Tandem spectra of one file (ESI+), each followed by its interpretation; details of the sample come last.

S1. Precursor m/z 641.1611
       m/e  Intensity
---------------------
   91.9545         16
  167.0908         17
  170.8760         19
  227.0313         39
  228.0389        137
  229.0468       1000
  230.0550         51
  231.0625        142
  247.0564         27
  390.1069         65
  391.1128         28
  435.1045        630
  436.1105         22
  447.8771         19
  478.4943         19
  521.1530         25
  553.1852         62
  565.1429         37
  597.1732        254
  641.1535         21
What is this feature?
Ion formula probably C33H30NaO12+. Another ion of the same compound would help confirm this. Eluted at 5.3 min.
Peak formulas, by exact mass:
- 228.0389 C11H9NaO4+•
- 229.0468 C11H10NaO4+
- 231.0625 C11H12NaO4+
- 435.1045 C22H20NaO8+
- 597.1732 C32H30NaO10+ loss of CO2

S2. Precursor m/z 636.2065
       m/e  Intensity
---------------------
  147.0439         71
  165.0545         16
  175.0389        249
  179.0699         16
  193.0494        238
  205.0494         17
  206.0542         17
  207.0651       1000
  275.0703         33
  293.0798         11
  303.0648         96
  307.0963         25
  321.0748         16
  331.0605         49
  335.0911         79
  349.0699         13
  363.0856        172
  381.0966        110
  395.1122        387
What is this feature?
C33H34NO12+; most likely C33H30O12 as [M+NH4]+. No structure assigned. Eluted at 5.3 min.
Peak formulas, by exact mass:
- 147.0439 C9H7O2+
- 175.0389 C10H7O3+
- 193.0494 C10H9O4+
- 207.0651 C11H11O4+
- 303.0648 C19H11O4+
- 331.0605 C20H11O5+
- 335.0911 C20H15O5+
- 381.0966 C21H17O7+
- 395.1122 C22H19O7+

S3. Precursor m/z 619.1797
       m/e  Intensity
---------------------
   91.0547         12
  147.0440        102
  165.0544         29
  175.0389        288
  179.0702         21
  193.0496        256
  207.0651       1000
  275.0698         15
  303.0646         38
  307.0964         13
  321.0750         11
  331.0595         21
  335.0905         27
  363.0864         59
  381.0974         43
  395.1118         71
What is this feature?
Ion formula probably C33H31O12+. Eluted at 5.3 min.
Peak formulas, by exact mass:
- 147.0440 C9H7O2+
- 175.0389 C10H7O3+
- 193.0496 C10H9O4+
- 207.0651 C11H11O4+
- 363.0864 C21H15O6+
- 381.0974 C21H17O7+

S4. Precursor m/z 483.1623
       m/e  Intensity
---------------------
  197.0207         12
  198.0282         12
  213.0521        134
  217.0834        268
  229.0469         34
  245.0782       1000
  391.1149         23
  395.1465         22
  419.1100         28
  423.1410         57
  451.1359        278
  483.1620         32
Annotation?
Ion formula probably C24H28NaO9+. Eluted at 5.4 min.
Structure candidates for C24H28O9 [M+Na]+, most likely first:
- COC(=O)C=CC1=CC2C(=O)C(OC)(OC)C1C(C(=O)OC)C2c1ccc(OC)c(OC)c1: 0.36
- none of these: 0.64
Peak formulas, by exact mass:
- 213.0521 C11H10NaO3+
- 217.0834 C11H14NaO3+
- 245.0782 C12H14NaO4+
- 423.1410 C22H24NaO7+ loss of C2H4O2
- 451.1359 C23H24NaO8+ loss of CH4O
- 483.1620 C24H28NaO9+ (precursor)

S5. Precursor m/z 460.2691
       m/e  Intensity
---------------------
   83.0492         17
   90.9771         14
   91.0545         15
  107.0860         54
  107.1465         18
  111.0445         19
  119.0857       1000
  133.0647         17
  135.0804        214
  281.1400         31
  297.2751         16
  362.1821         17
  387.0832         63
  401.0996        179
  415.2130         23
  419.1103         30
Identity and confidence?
Ion formula probably C26H38NO6+. A better scan would help confirm this. Eluted at 5.4 min.
Peak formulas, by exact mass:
- 107.0860 C8H11+
- 119.0857 C9H11+
- 135.0804 C9H11O+

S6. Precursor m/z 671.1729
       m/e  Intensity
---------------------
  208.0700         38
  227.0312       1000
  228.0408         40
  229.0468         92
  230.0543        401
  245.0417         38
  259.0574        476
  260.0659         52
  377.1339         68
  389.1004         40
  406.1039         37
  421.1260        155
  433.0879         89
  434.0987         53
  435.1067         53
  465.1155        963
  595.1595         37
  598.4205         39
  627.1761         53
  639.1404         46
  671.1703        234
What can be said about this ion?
C34H32NaO13+; most likely C34H32O13 as [M+Na]+. No structure assigned. Eluted at 5.5 min.
Peak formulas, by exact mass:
- 227.0312 C11H8NaO4+
- 229.0468 C11H10NaO4+
- 230.0543 C11H11NaO4+•
- 259.0574 C12H12NaO5+
- 389.1004 C21H18NaO6+
- 421.1260 C22H22NaO7+
- 465.1155 C23H22NaO9+
- 671.1703 C34H32NaO13+ (precursor)

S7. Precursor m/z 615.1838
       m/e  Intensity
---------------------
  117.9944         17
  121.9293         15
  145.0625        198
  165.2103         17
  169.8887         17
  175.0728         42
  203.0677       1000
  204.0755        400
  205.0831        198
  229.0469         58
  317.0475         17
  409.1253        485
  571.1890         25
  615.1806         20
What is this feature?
Ion formula probably C32H32NaO11+. A better scan would help confirm this. Eluted at 5.5 min.
Peak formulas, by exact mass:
- 145.0625 C8H10NaO+
- 175.0728 C9H12NaO2+
- 203.0677 C10H12NaO3+
- 204.0755 C10H13NaO3+•
- 205.0831 C10H14NaO3+
- 229.0469 C11H10NaO4+
- 409.1253 C21H22NaO7+
- 615.1806 C32H32NaO11+ (precursor)

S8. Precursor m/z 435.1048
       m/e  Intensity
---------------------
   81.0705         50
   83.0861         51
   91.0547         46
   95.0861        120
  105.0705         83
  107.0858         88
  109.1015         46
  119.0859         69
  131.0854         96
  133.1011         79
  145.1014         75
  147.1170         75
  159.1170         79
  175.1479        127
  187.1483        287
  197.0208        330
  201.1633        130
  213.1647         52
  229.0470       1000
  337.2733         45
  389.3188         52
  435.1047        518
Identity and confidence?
Ion formula probably C22H20NaO8+. Eluted at 5.5 min.
Peak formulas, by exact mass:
- 81.0705 C6H9+
- 83.0861 C6H11+
- 91.0547 C7H7+
- 95.0861 C7H11+
- 105.0705 C8H9+
- 107.0858 C8H11+
- 109.1015 C8H13+
- 119.0859 C9H11+
- 131.0854 C10H11+
- 133.1011 C10H13+
- 145.1014 C11H13+
- 147.1170 C11H15+
- 159.1170 C12H15+
- 197.0208 C10H6NaO3+
- 229.0470 C11H10NaO4+
- 435.1047 C22H20NaO8+ (precursor)

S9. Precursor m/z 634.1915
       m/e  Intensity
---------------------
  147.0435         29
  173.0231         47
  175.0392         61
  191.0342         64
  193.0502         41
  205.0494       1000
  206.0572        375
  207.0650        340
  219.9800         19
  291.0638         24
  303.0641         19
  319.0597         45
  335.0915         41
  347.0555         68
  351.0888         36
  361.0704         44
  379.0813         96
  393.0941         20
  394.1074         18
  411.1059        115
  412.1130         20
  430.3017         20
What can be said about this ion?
Ion formula probably C33H32NO12+. Eluted at 5.5 min.
Peak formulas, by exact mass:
- 175.0392 C10H7O3+
- 191.0342 C10H7O4+
- 193.0502 C10H9O4+
- 205.0494 C11H9O4+
- 206.0572 C11H10O4+•
- 207.0650 C11H11O4+
- 319.0597 C19H11O5+
- 335.0915 C20H15O5+
- 347.0555 C20H11O6+
- 361.0704 C21H13O6+
- 379.0813 C21H15O7+

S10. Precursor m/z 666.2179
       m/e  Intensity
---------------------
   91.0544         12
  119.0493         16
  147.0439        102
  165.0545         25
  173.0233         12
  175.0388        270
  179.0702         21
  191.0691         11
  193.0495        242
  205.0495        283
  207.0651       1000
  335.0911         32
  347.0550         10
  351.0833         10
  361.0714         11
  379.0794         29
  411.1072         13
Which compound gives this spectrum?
Ion formula probably C34H36NO13+. Another ion of the same compound would help confirm this. Eluted at 5.5 min.
Peak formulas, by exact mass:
- 147.0439 C9H7O2+
- 175.0388 C10H7O3+
- 193.0495 C10H9O4+
- 205.0495 C11H9O4+
- 207.0651 C11H11O4+

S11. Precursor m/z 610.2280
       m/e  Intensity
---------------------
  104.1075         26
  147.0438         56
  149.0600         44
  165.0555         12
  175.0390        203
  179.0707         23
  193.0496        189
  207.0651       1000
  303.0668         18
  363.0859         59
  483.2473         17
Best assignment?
Ion formula probably C32H36NO11+. Eluted at 5.5 min.
Peak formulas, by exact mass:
- 147.0438 C9H7O2+
- 149.0600 C9H9O2+
- 175.0390 C10H7O3+
- 193.0496 C10H9O4+
- 207.0651 C11H11O4+
- 363.0859 C21H15O6+

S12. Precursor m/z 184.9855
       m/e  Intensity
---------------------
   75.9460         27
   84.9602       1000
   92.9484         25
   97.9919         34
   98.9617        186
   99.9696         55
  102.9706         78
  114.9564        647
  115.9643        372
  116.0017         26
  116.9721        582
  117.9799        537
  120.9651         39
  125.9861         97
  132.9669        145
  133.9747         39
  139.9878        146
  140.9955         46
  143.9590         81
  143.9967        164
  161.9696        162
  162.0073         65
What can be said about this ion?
Likely inorganic or metal-containing ion. Eluted at 5.6 min.

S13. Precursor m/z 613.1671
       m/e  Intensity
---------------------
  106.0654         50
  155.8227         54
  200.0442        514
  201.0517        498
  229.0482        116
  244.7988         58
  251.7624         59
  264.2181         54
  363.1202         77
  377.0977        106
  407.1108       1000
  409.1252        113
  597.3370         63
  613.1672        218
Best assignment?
Ion formula probably C32H30NaO11+. Another ion of the same compound would help confirm this. Eluted at 5.6 min.
Peak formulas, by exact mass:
- 200.0442 C10H9NaO3+•
- 201.0517 C10H10NaO3+
- 229.0482 C11H10NaO4+
- 363.1202 C20H20NaO5+
- 407.1108 C21H20NaO7+
- 409.1252 C21H22NaO7+
- 613.1672 C32H30NaO11+ (precursor)

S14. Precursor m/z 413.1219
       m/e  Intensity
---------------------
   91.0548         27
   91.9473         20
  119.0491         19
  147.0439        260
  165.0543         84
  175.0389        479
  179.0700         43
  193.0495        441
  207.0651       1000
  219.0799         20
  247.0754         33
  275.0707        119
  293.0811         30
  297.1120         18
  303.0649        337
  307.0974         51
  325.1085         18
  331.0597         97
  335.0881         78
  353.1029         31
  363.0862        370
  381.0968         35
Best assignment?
Ion formula probably C22H21O8+. Eluted at 5.6 min.
Peak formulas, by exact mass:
- 147.0439 C9H7O2+
- 165.0543 C9H9O3+
- 175.0389 C10H7O3+
- 179.0700 C10H11O3+
- 193.0495 C10H9O4+
- 207.0651 C11H11O4+
- 275.0707 C18H11O3+
- 303.0649 C19H11O4+
- 307.0974 C19H15O4+
- 331.0597 C20H11O5+ loss of C2H10O3
- 363.0862 C21H15O6+ loss of CH6O2

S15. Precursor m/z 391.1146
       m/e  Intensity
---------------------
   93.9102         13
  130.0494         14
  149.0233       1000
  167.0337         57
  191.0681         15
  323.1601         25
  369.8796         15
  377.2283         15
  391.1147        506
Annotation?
Ion formula probably C21H20NaO6+. A better scan would help confirm this. Eluted at 5.7 min.
Peak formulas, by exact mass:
- 149.0233 C8H5O3+
- 167.0337 C8H7O4+
- 391.1147 C21H20NaO6+ (precursor)

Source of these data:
Source: Stachytarpheta cayennensis
MS platform: Q Exactive
Preparation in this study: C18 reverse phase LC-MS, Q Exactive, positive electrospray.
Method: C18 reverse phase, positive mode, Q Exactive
Extract: methanol-water (4:1)
Latitude and longitude as deposited: 21.63 N, 158.04 W
Material: plant
Study: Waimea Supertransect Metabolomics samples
